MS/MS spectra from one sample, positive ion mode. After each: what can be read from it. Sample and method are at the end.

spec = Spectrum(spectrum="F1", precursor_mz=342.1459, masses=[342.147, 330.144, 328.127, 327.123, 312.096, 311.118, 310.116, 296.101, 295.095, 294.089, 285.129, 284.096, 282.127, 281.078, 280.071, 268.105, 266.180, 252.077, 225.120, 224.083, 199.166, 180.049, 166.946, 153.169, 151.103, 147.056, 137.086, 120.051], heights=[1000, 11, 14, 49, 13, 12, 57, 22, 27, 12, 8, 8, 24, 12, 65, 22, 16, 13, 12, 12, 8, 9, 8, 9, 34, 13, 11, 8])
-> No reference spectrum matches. Tentative formulas, best first: C18H20N3O4+, score 0.17. Precursor loses CH4O to 310.116, C2H6O to 296.101. RT = 170 s

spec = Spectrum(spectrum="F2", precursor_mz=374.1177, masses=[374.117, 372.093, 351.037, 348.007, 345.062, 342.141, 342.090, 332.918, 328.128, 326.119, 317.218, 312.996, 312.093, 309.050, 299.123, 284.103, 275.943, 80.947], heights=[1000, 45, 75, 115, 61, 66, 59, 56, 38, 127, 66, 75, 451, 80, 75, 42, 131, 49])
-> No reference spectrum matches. Tentative formulas, best first: C16H19F3N3O2S+, score 0.40. Precursor loses CH4O to 342.090. RT = 172 s

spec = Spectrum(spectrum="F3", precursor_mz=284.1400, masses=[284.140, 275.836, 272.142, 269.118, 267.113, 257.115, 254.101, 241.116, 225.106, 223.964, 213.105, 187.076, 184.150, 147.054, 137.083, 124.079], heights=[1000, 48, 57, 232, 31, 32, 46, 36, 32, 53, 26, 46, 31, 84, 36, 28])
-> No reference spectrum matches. Tentative formulas, best first: C13H22N3O2S+, score 0.13. Precursor loses NH3 to 267.113. RT = 175 s

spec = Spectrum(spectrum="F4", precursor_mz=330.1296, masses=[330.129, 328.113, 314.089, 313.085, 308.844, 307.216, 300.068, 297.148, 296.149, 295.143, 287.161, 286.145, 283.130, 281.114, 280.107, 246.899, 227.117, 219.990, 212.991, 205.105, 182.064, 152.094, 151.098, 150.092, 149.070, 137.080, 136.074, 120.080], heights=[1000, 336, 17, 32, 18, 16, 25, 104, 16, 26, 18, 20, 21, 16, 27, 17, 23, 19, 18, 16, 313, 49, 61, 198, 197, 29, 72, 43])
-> Assigned ions: 182.064 C9H12NOS+, 150.092 C9H12NO+, 149.070 C8H9N2O+. Likely Ufiprazole, COc1ccc2nc(SCc3ncc(C)c(OC)c3C)[nH]c2c1 (C17H19N3O2S, [M+H]+). (p = 0.88). RT = 176 s.
Candidates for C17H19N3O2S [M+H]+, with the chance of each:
- Ufiprazole, COc1ccc2nc(SCc3ncc(C)c(OC)c3C)[nH]c2c1 0.88
- none of these 0.12

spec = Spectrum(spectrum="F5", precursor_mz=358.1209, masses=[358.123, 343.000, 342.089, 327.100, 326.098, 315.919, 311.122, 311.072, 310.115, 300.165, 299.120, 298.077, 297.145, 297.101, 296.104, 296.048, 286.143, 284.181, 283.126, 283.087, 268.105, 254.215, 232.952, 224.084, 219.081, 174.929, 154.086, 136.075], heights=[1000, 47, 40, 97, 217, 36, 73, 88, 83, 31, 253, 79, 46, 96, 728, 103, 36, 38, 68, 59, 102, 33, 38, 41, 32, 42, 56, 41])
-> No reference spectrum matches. Tentative formulas, best first: C18H20N3O3S+, score 0.62. The first would be C18H19N3O3S as [M+H]+. If C18H20N3O3S+: main product ions: 326.098 C17H16N3O2S+, 299.120 C17H19N2OS+, 296.048 C15H10N3O2S+, 268.105 C15H14N3O2+. Precursor loses CH4S to 310.115. RT = 179 s

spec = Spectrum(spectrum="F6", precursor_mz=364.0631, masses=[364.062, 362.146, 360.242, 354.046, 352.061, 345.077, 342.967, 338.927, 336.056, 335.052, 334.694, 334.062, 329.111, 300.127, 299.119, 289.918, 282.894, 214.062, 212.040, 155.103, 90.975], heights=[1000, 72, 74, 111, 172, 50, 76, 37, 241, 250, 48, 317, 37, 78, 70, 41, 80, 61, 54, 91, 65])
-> Ion formula probably C18H13ClFN3NaO+. This ion alone may not settle the call. RT = 181 s

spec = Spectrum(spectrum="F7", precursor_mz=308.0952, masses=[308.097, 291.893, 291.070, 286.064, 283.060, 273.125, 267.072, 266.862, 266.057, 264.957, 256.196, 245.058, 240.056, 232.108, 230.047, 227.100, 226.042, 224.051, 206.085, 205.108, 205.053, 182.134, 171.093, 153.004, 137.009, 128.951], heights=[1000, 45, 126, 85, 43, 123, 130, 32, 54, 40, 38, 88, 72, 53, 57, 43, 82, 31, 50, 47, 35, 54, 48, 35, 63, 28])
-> Main product ions: 291.070 C18H12ClN2+, 240.056 C15H11ClN+, 230.047 C12H9ClN3+, 226.042 C14H9ClN+. Ion formula probably C18H15ClN3+. RT = 187 s

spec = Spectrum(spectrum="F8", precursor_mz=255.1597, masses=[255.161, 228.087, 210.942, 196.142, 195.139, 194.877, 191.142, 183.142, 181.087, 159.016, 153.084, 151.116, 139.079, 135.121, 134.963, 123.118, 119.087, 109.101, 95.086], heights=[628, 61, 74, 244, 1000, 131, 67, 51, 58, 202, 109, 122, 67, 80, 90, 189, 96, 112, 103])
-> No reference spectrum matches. Tentative formulas, best first: C14H23O4+, score 0.23. Precursor loses C2H4O2 to 195.139, C5H8O4 to 123.118, C6H10O4 to 109.101. Low-mass fragments fit 95.086 C7H11+. RT = 219 s

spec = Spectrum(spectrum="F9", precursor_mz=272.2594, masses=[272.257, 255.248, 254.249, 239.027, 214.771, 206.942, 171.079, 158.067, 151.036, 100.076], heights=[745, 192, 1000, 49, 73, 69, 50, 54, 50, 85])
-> The ion is C16H34NO2+. This scan alone may not settle the call. (p = 0.96). RT = 226 s

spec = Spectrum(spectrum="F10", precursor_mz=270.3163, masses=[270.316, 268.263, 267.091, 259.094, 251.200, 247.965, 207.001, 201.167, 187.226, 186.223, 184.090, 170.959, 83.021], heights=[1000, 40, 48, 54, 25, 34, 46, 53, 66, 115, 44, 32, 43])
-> The ion is C18H40N+. This scan alone may not settle the call. RT = 246 s

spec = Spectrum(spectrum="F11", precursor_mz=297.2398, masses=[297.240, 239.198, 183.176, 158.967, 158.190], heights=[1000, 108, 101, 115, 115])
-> The ion is C18H33O3+. This scan alone may not settle the call. RT = 283 s

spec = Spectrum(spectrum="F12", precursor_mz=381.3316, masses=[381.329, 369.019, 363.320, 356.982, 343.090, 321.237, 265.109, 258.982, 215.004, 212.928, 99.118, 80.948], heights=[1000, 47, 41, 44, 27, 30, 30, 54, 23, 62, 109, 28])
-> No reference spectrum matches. Formula: undetermined. Precursor loses H2O to 363.320. Low-mass fragments fit 99.118 C7H15+. RT = 291 s

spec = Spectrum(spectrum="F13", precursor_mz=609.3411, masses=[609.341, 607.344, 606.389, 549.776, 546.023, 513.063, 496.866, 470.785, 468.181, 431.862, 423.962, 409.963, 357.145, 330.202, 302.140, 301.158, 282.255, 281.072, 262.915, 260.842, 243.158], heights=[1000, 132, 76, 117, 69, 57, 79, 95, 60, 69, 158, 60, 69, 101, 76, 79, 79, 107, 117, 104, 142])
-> Ion formula probably C34H50NaO8+. This ion alone may not settle the call. RT = 295 s

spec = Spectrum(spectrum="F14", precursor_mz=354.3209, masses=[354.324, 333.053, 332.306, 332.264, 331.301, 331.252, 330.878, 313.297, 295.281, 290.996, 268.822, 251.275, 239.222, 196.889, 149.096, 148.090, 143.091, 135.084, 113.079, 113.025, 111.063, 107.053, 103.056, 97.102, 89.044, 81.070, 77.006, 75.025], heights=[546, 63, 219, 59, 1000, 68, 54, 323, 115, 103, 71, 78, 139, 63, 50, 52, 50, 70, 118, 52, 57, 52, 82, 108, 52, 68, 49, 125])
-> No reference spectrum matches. Formula: undetermined. Low-mass fragments fit 97.102 C7H13+, 81.070 C6H9+. RT = 301 s

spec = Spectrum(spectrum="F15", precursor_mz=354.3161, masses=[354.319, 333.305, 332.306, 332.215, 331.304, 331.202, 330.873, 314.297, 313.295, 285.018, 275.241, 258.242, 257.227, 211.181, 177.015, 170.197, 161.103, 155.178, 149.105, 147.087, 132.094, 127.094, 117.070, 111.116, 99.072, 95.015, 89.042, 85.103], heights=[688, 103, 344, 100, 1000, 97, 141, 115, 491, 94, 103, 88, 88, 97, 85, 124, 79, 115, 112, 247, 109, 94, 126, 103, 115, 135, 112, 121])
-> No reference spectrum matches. Formula: undetermined. Low-mass fragments fit 155.178 C11H23+, 111.116 C8H15+. RT = 305 s

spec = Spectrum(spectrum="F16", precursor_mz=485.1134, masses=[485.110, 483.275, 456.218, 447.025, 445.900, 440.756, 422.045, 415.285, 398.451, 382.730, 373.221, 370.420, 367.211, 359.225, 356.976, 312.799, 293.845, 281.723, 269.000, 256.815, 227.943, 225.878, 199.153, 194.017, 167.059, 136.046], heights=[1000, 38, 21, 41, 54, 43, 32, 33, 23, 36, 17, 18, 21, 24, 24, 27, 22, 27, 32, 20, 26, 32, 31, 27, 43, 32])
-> Ion formula probably C23H21F3N2NaO3S+. This ion alone may not settle the call. RT = 306 s

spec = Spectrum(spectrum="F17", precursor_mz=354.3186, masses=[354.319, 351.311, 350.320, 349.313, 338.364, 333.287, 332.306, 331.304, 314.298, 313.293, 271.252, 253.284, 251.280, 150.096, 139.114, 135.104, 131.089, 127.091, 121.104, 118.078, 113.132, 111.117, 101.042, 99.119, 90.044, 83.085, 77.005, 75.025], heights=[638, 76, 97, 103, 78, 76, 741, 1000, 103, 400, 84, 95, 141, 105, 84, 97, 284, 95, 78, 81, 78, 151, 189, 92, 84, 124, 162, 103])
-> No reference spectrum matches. Formula: undetermined. Low-mass fragments fit 113.132 C8H17+, 111.117 C8H15+, 83.085 C6H11+. RT = 308 s

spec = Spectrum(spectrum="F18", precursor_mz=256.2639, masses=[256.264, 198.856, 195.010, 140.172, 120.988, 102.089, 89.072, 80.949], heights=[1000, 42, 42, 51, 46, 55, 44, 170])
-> Ion formula probably C16H34NO+. This scan alone may not settle the call. RT = 309 s

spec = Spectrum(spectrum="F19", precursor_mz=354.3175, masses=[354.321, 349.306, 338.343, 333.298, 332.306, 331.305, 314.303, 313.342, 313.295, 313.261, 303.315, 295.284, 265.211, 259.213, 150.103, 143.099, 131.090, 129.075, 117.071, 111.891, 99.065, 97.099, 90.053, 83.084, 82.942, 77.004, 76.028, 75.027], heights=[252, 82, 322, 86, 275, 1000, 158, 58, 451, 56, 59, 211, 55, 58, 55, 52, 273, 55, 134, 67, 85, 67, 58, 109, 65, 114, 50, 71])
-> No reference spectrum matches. Formula: undetermined. Low-mass fragments fit 90.053 C3H8NO2+, 83.084 C6H11+. RT = 310 s

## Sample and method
Organism: Homo sapiens
Mass spectrometer: maXis
Run type: standard
Study: DrugMetabolism
Keywords: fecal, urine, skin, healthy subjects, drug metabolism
